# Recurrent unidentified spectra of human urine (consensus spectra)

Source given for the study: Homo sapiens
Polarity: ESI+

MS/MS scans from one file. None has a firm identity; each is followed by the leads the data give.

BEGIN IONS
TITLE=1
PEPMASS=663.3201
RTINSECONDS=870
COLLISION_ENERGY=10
92.1079 36
128.8579 41
215.9180 38
282.2678 44
284.7712 50
294.1489 41 C19H20NO2+
320.1816 216 C13H26N3O6+
344.1463 68 C14H22N3O7+
369.1772 43
371.2808 56
398.8733 39
427.1842 51
432.2269 49 C23H32N2O6+•
433.2649 50
445.1924 287
447.1919 42
456.5062 36
492.0583 42
504.8478 44
509.7091 43
514.2137 75 C21H32N5O10+
532.2250 213 C21H34N5O11+
617.6226 43
644.9958 36
663.3189 999 C27H47N6O13+ precursor
END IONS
Ion C27H47N6O13+, likely [M+H]+ of C27H46N6O13; structure open. This scan alone may not settle the call.

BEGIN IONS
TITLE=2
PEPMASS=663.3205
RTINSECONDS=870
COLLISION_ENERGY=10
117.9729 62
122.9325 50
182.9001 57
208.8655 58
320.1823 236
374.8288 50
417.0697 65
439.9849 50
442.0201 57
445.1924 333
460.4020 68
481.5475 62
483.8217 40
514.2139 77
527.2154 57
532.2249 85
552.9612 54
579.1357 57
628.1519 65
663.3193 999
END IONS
Ion formula C27H47N6O13+; adduct and structure open. This scan alone may not settle the call.

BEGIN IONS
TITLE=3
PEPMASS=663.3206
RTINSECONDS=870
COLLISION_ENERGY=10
79.9842 48
156.1939 64
162.1526 36
222.2005 62
264.2647 65
320.1816 224 C13H26N3O6+
329.7969 59
445.1929 285
497.1648 59
526.1702 59
532.2256 97 C21H34N5O11+
615.4299 53
663.3202 999 C27H47N6O13+ precursor
END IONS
Ion C27H47N6O13+, likely [M+H]+ of C27H46N6O13; structure open. This scan alone may not settle the call.

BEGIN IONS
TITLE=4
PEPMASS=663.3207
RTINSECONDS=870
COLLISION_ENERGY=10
56.0814 40
73.0089 28
73.1020 40 C5H13+
160.1317 45
263.9702 39
320.1821 148 C13H26N3O6+
339.1889 39 C12H27N4O7+
344.1466 68 C14H22N3O7+
379.9539 35
382.2066 40
394.2555 45 C17H36N3O7+
395.1551 39 C16H27O11+
422.0757 40
445.1930 291
488.1628 42 C18H26N5O11+
514.2145 50 C21H32N5O10+
532.2264 115 C21H34N5O11+
553.6207 25
663.3195 999 C27H47N6O13+ precursor
END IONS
Ion C27H47N6O13+, likely [M+H]+ of C27H46N6O13; structure open. This scan alone may not settle the call.

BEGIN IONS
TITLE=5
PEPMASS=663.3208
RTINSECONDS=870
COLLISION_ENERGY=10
57.8969 57
61.0644 51 C3H9O+
101.9871 29
156.9203 56
160.0471 37
162.1377 51
175.9768 59
178.2268 169
229.9416 58 C2NO12+
230.0809 39 C13H12NO3+
285.0250 51
288.3352 60
320.1815 209 C13H26N3O6+
344.1457 94 C14H22N3O7+
374.9264 49
426.9396 53
445.1935 336
470.0831 58
514.2128 62 C18H34N4O13+•
532.2270 107
562.2939 54
586.4523 56
603.7809 66
636.2714 46
645.3102 60 C27H45N6O12+ loss of H2O
654.8932 62
663.3199 999 C27H47N6O13+ precursor
END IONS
Ion C27H47N6O13+, likely [M+H]+ of C27H46N6O13; structure open. This scan alone may not settle the call.

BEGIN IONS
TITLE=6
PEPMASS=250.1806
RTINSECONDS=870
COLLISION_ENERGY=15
58.0654 597 C3H8N+
72.9116 23
75.8893 23
79.8748 24
86.0964 27 C5H12N+
120.0806 29 C8H10N+
126.0219 75
143.1220 24
153.8394 26
166.1227 20
169.0326 16
178.2133 18
186.1481 20
204.1015 41
208.9437 35
208.9554 32
217.0801 24
222.1124 23
225.2786 16
226.9268 153
226.9998 31
227.0221 37
227.9255 43
227.9373 24
232.0965 33
232.1694 72 C15H22NO+ loss of H2O
250.1796 999 C15H24NO2+ precursor
END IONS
Tentatively N,O-Desmethyltramadol, CN(C)CC1CCCCC1(O)c1cccc(O)c1 (C15H23NO2, [M+H]+).
Possible structures for C15H23NO2 [M+H]+ (probability): N,O-Desmethyltramadol, CN(C)CC1CCCCC1(O)c1cccc(O)c1 0.67; other 0.33

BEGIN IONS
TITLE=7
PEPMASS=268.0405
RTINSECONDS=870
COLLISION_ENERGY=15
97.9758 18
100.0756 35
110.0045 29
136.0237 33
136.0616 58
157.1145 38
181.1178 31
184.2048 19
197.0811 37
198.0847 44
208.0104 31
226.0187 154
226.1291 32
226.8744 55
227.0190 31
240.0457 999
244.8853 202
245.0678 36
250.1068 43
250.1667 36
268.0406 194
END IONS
Precursor loses CO to 240.0457.

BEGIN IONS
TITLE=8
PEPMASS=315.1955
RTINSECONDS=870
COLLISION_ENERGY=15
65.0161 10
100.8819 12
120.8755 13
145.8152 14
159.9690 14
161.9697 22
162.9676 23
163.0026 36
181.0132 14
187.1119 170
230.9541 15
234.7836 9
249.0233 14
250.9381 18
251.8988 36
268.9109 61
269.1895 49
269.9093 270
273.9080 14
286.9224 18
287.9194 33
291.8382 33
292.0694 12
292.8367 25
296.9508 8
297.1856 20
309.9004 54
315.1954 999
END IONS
Best ion formula, uncertain: C20H27O3+.

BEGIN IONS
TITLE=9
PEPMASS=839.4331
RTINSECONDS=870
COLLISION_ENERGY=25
65.9065 38
110.1224 30
129.1022 187 C6H13N2O+
174.0581 115 C7H12NO2S+
195.1131 46
213.1232 147 C10H17N2O3+
228.1696 51
248.0493 44
256.7548 37
259.9040 29
303.1005 336
310.1760 999 C15H24N3O4+
330.2599 36
331.0886 45 C11H15N4O8+
374.1763 43
402.1680 222 C21H20N7O2+
414.4508 51
438.2670 58
440.4152 40
475.0724 36
667.7466 42
822.2877 40
END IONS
Best ion formula, uncertain: C38H63N8O11S+. This scan alone may not settle the call.

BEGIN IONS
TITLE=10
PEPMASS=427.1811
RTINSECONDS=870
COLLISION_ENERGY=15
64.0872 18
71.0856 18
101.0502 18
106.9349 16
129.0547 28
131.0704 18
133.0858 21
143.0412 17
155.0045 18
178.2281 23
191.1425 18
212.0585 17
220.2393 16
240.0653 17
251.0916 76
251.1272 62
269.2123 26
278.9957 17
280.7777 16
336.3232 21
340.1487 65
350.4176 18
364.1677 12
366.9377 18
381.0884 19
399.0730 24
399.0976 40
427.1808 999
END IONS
By mass alone: 133.0858 C6H13O3+, 131.0704 C6H11O3+, 129.0547 C6H9O3+, 71.0856 C5H11+. Often a marker: 133.0858 (polyethylene glycol unit); isomers are possible.

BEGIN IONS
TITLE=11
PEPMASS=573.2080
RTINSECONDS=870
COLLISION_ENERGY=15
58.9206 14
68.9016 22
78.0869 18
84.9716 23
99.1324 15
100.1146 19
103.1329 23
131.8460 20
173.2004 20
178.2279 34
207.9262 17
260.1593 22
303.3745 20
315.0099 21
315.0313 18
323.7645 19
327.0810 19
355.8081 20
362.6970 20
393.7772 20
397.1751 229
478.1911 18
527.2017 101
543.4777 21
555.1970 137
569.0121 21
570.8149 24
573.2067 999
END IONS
Ion formula C28H33N2O11+; adduct and structure open. This scan alone may not settle the call.

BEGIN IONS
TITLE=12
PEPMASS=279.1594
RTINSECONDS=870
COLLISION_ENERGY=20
57.0699 67 C4H9+
80.9478 32
94.0734 30
95.0855 38
107.0857 31
148.0392 35
149.0234 999 C8H5O3+
169.8671 30
185.0743 53
189.0432 32
205.1339 33
207.0542 45
214.9640 30
215.1050 33
228.9137 141
233.0696 240
233.1288 241
236.0945 30
237.8288 32
238.8969 46
246.2715 33
251.0800 74
255.8747 33
256.9088 228
261.1479 65
270.3332 18
274.9190 66
279.1578 80 C16H23O4+ precursor
END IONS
Ion C16H23O4+, likely [M+H]+ of C16H22O4; structure open. Likely class: Benzene and substituted derivatives.
Possible structures for C16H22O4 [M+H]+ (probability): O=C1CCC2(CC1)OOC1(O2)C2CC3CC(C2)CC1C3 0.10; Dibutyl phthalate, CCCCOC(=O)c1ccccc1C(=O)OCCCC 0.06; other 0.84

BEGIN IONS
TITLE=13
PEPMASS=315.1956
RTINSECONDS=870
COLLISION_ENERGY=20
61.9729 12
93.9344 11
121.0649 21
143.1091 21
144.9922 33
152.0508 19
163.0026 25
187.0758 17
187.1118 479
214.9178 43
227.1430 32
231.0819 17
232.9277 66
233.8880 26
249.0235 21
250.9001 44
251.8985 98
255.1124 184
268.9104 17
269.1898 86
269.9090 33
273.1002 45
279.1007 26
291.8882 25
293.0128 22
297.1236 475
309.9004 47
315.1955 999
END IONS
Tentatively CC(C)c1ccc2c(c1)C(=O)CC1C(C)(C(=O)O)CCCC21C or a related isomer (C20H26O3, [M+H]+).

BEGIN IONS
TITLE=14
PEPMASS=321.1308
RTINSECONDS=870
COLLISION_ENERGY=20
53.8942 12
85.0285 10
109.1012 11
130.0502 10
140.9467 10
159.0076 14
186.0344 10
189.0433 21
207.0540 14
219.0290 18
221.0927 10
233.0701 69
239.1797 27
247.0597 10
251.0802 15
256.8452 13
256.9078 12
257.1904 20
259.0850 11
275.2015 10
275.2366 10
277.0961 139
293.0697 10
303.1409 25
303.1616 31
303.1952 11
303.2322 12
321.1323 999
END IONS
Best ion formula, uncertain: C12H26KO7+. This ion alone may not settle the call.

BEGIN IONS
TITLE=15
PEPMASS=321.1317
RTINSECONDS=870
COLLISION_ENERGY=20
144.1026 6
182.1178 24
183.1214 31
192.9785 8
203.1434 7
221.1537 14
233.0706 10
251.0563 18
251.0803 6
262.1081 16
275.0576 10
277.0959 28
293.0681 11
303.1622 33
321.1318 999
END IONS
Ion formula C12H26KO7+; adduct and structure open. This ion alone may not settle the call.

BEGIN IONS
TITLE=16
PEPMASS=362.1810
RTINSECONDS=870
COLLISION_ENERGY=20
65.9278 22
66.9873 27
75.8984 21
90.9242 34
96.1105 37
102.1297 36
107.0855 52 C8H11+
109.1010 104 C8H13+
112.0095 36
136.1691 44
141.0179 22
151.1118 312 C10H15O+
169.1223 999 C10H17O2+
181.0934 38
181.9797 32
185.8151 38
195.1138 22
203.1404 38
230.9838 37
282.8038 44
315.9952 40
331.1729 40
339.0749 90
END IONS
Ion C16H28NO8+, likely [M+NH4]+ of C16H24O8; structure open. This scan alone may not settle the call.

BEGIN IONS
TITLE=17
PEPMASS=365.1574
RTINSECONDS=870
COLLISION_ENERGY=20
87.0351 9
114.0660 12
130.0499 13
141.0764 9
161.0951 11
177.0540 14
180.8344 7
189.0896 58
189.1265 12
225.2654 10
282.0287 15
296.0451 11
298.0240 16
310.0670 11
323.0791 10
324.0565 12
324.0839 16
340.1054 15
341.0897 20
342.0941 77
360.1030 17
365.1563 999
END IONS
Ion formula C14H30KO8+; adduct and structure open. This ion alone may not settle the call.

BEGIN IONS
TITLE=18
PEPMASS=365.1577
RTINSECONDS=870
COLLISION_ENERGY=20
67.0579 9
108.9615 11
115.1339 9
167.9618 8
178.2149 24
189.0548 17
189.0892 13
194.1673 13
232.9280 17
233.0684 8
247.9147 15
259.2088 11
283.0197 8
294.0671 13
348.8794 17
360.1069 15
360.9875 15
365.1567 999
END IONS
Ion formula C14H30KO8+; adduct and structure open. This ion alone may not settle the call.

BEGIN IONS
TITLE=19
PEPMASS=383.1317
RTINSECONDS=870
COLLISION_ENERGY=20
51.0083 16
66.0466 18
77.0958 20
100.8643 19
116.1144 14
140.0294 17
178.2283 52
191.9839 17
193.2231 17
193.9843 20
199.0214 28
207.0654 104 C11H11O4+
207.0997 999 C10H16NaO3+
247.8394 15
268.1268 41
272.0177 19
341.0909 24
342.0553 26
360.0620 19
383.1340 115 C16H24NaO9+ precursor
END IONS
Ion C16H24NaO9+, likely [M+Na]+ of C16H24O9; structure open. This scan alone may not settle the call.
